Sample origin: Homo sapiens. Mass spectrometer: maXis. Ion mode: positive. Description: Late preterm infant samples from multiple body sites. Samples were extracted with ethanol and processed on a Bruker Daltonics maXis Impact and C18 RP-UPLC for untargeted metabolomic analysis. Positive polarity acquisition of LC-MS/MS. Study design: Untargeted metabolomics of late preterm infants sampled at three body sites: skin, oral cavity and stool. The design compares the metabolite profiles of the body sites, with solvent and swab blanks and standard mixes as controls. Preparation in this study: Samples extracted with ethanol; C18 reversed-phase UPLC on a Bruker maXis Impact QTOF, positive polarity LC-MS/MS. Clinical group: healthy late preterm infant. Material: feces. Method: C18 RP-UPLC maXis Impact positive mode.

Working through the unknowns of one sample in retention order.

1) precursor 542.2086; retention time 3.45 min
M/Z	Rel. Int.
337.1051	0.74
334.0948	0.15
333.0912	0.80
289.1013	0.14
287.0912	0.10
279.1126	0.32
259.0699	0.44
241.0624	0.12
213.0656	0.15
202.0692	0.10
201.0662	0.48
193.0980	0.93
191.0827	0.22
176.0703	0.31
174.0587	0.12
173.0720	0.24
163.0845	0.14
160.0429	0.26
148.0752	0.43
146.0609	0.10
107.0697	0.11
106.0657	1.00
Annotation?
Ion C26H32N5O6S+, likely [M+H]+ of C26H31N5O6S; structure open.
Assigned peaks: 106.0657: C7H8N+; 146.0609: C9H8NO+; 160.0429: C6H10NO2S+; 163.0845: C4H11N4O3+; 173.0720: C10H9N2O+; 174.0587: C7H12NO2S+; 191.0827: C10H11N2O2+; 193.0980: C10H13N2O2+

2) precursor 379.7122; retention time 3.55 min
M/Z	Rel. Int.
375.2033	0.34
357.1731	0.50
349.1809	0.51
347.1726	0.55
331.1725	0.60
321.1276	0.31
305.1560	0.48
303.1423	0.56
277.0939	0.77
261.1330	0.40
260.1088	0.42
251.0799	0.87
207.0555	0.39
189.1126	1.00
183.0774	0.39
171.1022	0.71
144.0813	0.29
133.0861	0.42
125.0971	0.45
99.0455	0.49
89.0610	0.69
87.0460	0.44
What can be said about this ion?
By mass alone: 89.0610 C4H9O2+, 87.0460 C4H7O2+. Formula: undetermined. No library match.

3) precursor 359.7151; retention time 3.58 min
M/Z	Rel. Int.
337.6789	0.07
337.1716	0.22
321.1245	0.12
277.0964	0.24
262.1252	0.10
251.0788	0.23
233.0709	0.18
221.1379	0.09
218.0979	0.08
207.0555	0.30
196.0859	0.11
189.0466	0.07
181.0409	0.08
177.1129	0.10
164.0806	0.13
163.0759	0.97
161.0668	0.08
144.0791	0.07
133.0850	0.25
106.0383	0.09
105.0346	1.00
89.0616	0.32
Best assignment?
By mass alone: 89.0616 C4H9O2+. Formula: undetermined. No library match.

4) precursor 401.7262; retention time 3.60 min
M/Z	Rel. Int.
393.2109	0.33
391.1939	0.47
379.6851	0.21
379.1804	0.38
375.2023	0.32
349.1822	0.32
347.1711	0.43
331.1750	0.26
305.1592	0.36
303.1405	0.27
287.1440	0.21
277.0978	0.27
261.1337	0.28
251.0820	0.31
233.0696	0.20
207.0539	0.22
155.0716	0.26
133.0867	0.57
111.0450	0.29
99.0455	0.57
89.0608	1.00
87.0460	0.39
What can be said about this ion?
By mass alone: 89.0608 C4H9O2+, 87.0460 C4H7O2+. Formula: undetermined. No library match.

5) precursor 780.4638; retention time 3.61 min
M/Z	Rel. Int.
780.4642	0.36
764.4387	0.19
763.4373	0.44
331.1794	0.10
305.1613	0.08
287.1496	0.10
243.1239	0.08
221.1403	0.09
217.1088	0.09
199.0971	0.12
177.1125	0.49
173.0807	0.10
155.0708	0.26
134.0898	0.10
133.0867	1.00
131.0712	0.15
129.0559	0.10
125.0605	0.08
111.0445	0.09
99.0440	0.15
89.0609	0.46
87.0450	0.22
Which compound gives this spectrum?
Precursor loses NH3 to 763.4373. By mass alone: 89.0609 C4H9O2+, 87.0450 C4H7O2+. Formula: undetermined. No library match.

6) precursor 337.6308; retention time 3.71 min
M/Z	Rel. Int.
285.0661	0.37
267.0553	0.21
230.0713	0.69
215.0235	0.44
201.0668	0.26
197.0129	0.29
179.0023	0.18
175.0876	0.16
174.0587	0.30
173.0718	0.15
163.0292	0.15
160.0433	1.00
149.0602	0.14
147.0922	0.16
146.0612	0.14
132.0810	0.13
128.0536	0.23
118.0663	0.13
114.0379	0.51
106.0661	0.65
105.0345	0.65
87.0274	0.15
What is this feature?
By mass alone: 118.0663 C8H8N+, 106.0661 C7H8N+. Formula: undetermined. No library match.

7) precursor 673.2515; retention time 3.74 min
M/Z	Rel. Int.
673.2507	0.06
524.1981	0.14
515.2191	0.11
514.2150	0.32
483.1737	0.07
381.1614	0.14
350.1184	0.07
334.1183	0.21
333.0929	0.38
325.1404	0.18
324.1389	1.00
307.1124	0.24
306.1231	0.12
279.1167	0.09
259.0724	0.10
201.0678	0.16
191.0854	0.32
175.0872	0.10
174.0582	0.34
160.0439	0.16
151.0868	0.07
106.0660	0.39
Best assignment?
Tentatively CC1(C)SC(CNC(=O)C(NC(=O)C(NC(=O)C(N)c2ccccc2)C2NC(C(=O)O)C(C)(C)S2)c2ccccc2)NC1C(=O)O or a related isomer (C31H40N6O7S2, [M+H]+).
Possible structures for C31H40N6O7S2 [M+H]+ (probability): 41% CC1(C)SC(CNC(=O)C(NC(=O)C(NC(=O)C(N)c2ccccc2)C2NC(C(=O)O)C(C)(C)S2)c2ccccc2)NC1C(=O)O; 59% not listed
Assigned peaks: 106.0660: C7H8N+; 151.0868: C8H11N2O+; 160.0439: C6H10NO2S+; 174.0582: C7H12NO2S+; 175.0872: C10H11N2O+; 673.2507: C31H41N6O7S2+ precursor

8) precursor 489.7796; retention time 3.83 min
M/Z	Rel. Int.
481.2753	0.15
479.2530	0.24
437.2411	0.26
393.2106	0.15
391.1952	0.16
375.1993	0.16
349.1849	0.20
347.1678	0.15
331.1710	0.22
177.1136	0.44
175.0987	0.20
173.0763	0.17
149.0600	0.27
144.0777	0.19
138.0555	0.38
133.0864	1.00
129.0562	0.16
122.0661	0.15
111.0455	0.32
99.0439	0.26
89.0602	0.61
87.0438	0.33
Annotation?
By mass alone: 89.0602 C4H9O2+, 87.0438 C4H7O2+. Formula: undetermined. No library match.

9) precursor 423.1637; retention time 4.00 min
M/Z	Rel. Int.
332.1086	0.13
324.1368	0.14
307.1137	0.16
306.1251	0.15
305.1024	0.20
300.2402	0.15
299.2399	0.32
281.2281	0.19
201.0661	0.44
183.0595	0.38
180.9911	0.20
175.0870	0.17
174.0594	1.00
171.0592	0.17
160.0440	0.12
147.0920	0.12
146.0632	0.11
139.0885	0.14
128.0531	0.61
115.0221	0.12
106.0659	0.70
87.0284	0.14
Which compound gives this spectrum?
By mass alone: 106.0659 C7H8N+. Formula: undetermined. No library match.

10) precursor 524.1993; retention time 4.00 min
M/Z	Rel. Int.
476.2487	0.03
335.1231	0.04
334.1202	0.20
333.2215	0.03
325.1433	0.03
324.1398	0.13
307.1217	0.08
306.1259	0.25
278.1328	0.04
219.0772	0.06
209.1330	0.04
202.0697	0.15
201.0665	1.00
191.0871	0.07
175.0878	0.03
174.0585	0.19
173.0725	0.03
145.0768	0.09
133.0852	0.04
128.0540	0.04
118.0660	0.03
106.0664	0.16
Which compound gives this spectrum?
Ion C26H30N5O5S+, likely [M+H]+ of C26H29N5O5S; structure open.
Assigned peaks: 106.0664: C7H8N+; 128.0540: C6H10NS+; 145.0768: C9H9N2+; 174.0585: C7H12NO2S+; 219.0772: C11H11N2O3+

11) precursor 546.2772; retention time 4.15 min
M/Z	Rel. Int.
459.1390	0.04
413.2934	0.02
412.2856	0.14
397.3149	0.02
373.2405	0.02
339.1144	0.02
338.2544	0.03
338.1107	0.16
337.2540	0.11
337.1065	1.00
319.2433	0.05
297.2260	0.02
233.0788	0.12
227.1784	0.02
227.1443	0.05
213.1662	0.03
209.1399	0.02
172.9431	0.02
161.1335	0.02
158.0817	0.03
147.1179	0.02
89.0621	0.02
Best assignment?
Best ion formula, uncertain: C26H44NO9S+. Much of the strong signal is not assigned to this ion.

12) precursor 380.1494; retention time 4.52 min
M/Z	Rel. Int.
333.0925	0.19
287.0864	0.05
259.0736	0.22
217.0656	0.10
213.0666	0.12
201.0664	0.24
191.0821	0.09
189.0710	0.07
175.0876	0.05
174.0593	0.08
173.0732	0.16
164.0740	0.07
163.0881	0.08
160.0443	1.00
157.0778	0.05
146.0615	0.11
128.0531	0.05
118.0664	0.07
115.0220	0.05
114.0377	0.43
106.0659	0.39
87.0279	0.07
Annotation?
By mass alone: 118.0664 C8H8N+. Tentative formulas, best first: C14H26N3O7S+ (score 0.09, explains 100%). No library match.

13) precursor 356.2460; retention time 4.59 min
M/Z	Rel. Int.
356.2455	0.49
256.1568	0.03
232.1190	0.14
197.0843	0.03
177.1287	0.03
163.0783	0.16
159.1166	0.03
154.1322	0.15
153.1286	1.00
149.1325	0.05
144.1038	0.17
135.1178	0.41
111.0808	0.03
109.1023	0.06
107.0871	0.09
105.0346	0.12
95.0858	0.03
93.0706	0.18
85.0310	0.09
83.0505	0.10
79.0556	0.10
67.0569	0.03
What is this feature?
Ion C19H34NO5+, likely [M+H]+ of C19H33NO5; structure open. A better scan would help confirm this.
Assigned peaks: 79.0556: C6H7+; 83.0505: C5H7O+; 93.0706: C7H9+; 105.0346: C7H5O+; 107.0871: C8H11+; 109.1023: C8H13+; 135.1178: C10H15+; 144.1038: C7H14NO2+; 149.1325: C11H17+; 153.1286: C10H17O+; 232.1190: C10H18NO5+; 356.2455: C19H34NO5+ precursor

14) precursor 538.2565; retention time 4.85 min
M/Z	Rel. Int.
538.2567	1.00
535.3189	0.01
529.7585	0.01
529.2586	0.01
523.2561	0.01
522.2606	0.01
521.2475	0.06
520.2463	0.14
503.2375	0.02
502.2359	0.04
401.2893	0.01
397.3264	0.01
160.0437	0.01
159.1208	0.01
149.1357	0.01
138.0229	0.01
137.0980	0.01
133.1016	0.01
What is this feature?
Precursor loses H2O to 520.2463, 2 H2O to 502.2359. Formula: undetermined. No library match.

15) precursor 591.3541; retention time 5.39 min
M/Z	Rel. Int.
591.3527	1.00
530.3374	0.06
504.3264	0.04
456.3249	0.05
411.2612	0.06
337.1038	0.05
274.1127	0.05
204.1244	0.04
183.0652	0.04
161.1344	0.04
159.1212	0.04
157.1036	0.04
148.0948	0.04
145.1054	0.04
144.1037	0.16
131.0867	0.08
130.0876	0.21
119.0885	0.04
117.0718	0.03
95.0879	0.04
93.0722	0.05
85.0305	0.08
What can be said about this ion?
Ion C32H51N2O6S+, likely [M+H]+ of C32H50N2O6S; structure open.
Assigned peaks: 85.0305: C4H5O2+; 117.0718: C9H9+; 119.0885: C6H15S+; 130.0876: C6H12NO2+; 131.0867: C10H11+; 144.1037: C7H14NO2+; 157.1036: C12H13+; 159.1212: C9H19S+; 161.1344: C12H17+; 183.0652: C9H11O4+; 204.1244: C9H18NO4+; 274.1127: C12H20NO4S+; 591.3527: C32H51N2O6S+ precursor

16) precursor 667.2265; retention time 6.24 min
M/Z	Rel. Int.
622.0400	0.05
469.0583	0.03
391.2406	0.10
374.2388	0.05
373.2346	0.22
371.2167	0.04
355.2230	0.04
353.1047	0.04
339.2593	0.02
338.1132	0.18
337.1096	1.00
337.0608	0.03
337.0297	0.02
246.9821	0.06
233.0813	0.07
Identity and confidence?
Tentative formulas, best first: C35H41O9P2+ (score 0.18, explains 95%). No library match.

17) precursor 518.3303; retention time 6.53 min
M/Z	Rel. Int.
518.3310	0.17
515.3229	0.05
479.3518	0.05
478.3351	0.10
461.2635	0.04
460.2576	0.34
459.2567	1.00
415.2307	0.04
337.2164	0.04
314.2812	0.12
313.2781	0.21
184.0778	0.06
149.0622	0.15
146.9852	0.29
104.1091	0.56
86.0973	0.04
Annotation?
Composition C24H50NNaO7P+; not identified further.
Assigned peaks: 104.1091: C5H14NO+; 146.9852: C4H4O4P+; 149.0622: C9H9O2+; 184.0778: C12H10NO+; 478.3351: C24H49NO6P+
